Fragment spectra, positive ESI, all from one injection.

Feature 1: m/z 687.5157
253.215 / 1246 <C16H29O2+>
255.233 / 939 <C16H31O2+>
345.201 / 1796
374.203 / 858
377.233 / 3367 <C22H33O5+>
399.218 / 971
401.231 / 10000 <C24H33O5+>
402.234 / 1844
403.247 / 3948 <C24H35O5+>
404.251 / 1521
429.260 / 1213
685.432 / 3560
685.507 / 6909
687.515 / 5601 <C42H71O7+ precursor>
Best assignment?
Ion formula probably C42H71O7+. This scan alone may not settle the call. RT = 9.6 min

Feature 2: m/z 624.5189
133.099 / 2632
135.082 / 1434
149.095 / 2382 <C10H13O+>
151.112 / 2117 <C10H15O+>
153.091 / 4109 <C9H13O2+>
167.106 / 4500 <C10H15O2+>
168.111 / 1782
183.102 / 1908 <C10H15O3+>
195.102 / 10000 <C11H15O3+>
196.106 / 1476
199.147 / 1755
277.180 / 2715 <C17H25O3+>
295.193 / 2019 <C20H25NO+•>
622.029 / 2186
Which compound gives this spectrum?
Ion formula probably C37H70NO6+. RT = 9.4 min

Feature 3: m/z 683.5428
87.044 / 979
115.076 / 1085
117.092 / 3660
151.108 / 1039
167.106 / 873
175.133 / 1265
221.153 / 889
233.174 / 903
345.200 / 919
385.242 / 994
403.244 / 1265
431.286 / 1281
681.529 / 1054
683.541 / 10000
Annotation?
Small ions: 117.092 C6H13O2+, 115.076 C6H11O2+, 87.044 C4H7O2+. No confident formula. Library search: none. RT = 9.8 min

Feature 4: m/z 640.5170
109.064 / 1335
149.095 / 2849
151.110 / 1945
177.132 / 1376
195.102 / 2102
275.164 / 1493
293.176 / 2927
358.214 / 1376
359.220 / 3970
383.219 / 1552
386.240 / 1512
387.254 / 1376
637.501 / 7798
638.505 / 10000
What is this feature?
No confident formula. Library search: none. RT = 9.4 min

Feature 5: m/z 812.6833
117.092 / 370
175.129 / 392
227.200 / 917 <C14H27O2+>
241.218 / 431
255.232 / 10000 <C16H31O2+>
256.236 / 2113
269.251 / 344
270.250 / 400
283.265 / 1368 <C18H35O2+>
284.266 / 719
299.256 / 452
809.595 / 521
810.540 / 362
810.666 / 986
Identity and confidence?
Ion C44H94NO11+, likely [M+NH4]+ of C44H90O11; structure open. This scan alone may not settle the call. RT = 9.5 min.
Possible structures for C44H90O11 [M+NH4]+ (probability): CCCCCCCCCCCCOCCOCCOCCOCCOCCOCCOCCOCCOCCOCCOCCCCCCCCCCCC: 39% | something else: 61%

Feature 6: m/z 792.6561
89.058 / 323
111.080 / 433 <C7H11O+>
121.101 / 671 <C9H13+>
133.085 / 764
219.210 / 1027 <C16H27+>
253.217 / 1864 <C16H29O2+>
254.219 / 558
267.232 / 740 <C17H31O2+>
281.248 / 10000 <C18H33O2+>
282.252 / 2495
283.254 / 344
789.572 / 327
790.573 / 408
792.655 / 983 <C44H90NO10+ precursor>
Annotation?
Ion formula probably C44H90NO10+. RT = 9.7 min.
Possible structures for C44H86O10 [M+NH4]+ (probability): CCCCCCC=CCCCCCCCC(=O)OCCOCCOCCOCCOCCOCCOCCOCCOCCCCCCCCCCCC (in silico): 19% | something else: 81%

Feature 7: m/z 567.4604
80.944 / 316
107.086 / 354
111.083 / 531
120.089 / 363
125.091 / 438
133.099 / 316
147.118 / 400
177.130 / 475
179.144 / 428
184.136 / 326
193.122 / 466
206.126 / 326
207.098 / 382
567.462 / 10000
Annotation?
Ion formula probably C32H64NaO6+. This ion alone may not settle the call. RT = 9.4 min

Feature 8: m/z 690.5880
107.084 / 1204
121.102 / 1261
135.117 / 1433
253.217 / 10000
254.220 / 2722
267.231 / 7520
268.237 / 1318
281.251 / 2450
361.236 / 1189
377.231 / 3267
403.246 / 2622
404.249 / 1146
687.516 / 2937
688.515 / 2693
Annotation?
Small ions: 135.117 C10H15+. No confident formula. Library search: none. RT = 9.6 min

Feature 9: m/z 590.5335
109.104 / 714
115.072 / 796
205.083 / 694
227.199 / 2490 <C14H27O2+>
255.231 / 10000 <C16H31O2+>
256.236 / 1470
263.962 / 735
281.122 / 776
281.973 / 837
283.261 / 919
293.966 / 714
305.178 / 714
587.546 / 959
588.548 / 1938
What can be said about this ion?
Ion formula probably C34H72NO6+. This scan alone may not settle the call. RT = 9.9 min

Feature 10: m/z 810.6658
123.080 / 352
177.116 / 357
227.201 / 1545 <C14H27O2+>
228.206 / 382
241.216 / 475 <C15H29O2+>
253.216 / 306
255.233 / 10000 <C16H31O2+>
256.235 / 1975
257.246 / 310
269.248 / 446 <C17H33O2+>
283.264 / 1958 <C18H35O2+>
284.266 / 374
299.254 / 323
810.668 / 1244 <C44H92NO11+ precursor>
Annotation?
Ion C44H92NO11+, likely [M+NH4]+ of C44H88O11; structure open. RT = 9.6 min.
Possible structures for C44H88O11 [M+NH4]+ (probability): CCCCCCCCCCCCCC(=O)OCCOCCOCCOCCOCCOCCOCCOCCOCCOCCCCCCCCCCCC (in silico): 14% | CCCCCCCCCCCCCCOCCOCCOCCOCCOCCOCCOCCOCCOCCOC(=O)CCCCCCCCCCC (in silico): 6% | something else: 80%

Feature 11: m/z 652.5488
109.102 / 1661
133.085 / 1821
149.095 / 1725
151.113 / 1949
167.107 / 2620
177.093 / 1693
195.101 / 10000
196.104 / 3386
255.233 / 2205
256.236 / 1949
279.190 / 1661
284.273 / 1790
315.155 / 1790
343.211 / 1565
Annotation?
Small ions: 109.102 C8H13+. No confident formula. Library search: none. RT = 9.9 min

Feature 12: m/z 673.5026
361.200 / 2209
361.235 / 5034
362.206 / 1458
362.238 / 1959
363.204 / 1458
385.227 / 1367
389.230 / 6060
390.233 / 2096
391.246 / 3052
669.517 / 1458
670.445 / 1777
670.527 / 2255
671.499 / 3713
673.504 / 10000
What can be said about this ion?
No confident formula. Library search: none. RT = 9.4 min

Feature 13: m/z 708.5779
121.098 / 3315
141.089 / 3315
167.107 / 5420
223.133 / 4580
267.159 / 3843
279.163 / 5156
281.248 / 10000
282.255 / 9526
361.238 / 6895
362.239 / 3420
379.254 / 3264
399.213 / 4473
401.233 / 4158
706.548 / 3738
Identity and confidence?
Ion formula probably C42H78NO7+. RT = 9.8 min

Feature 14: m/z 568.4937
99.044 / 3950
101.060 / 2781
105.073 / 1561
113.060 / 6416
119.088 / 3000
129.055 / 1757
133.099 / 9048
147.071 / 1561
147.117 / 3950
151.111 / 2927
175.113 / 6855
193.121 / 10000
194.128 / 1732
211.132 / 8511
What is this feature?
Small ions: 147.117 C11H15+, 129.055 C6H9O3+. No confident formula. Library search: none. RT = 9.5 min

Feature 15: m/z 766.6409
89.059 / 375
133.085 / 294
227.200 / 2137 <C14H27O2+>
228.206 / 358
241.216 / 399
255.233 / 10000 <C16H31O2+>
256.236 / 1847
257.240 / 384
283.264 / 1812 <C18H35O2+>
284.270 / 265
299.263 / 314
485.293 / 256
763.576 / 320
766.641 / 663 <C42H88NO10+ precursor>
What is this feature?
Ion formula probably C42H88NO10+. RT = 9.6 min.
Possible structures for C42H84O10 [M+NH4]+ (probability): CCCCCCCCCCCCCC(=O)OCCOCCOCCOCCOCCOCCOCCOCCOCCCCCCCCCCCC (in silico): 14% | CCCCCCCCCCCCCCOCCOCCOCCOCCOCCOCCOCCOCCOC(=O)CCCCCCCCCCC (in silico): 3% | something else: 83%

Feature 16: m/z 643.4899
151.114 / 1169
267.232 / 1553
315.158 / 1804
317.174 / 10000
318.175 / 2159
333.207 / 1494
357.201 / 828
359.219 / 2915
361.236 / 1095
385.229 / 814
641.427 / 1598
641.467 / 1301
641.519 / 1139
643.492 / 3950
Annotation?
Ranked ion formulas (unconfirmed): C35H67N2O8+, score 0.14. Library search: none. RT = 9.6 min

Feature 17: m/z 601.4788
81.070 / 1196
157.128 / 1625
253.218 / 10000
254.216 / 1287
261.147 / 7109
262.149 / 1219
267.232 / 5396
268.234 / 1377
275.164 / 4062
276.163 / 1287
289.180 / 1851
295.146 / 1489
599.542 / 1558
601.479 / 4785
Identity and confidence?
Small ions: 81.070 C6H9+. No confident formula. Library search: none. RT = 9.7 min

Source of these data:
Species: Homo sapiens
Mass spectrometer: maXis
Preparation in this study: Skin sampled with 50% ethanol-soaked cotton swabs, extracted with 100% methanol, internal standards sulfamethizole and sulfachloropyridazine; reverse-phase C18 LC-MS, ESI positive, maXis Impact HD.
Sample: extract: methanol 100%; material: hand skin swab; time: lab visit; method: reverse phase C18, ESI positive, maXis Impact HD; clinical group: transplant recipients, chronic illness; treatment: immunosuppressant therapy after organ transplant; side: Right
Study: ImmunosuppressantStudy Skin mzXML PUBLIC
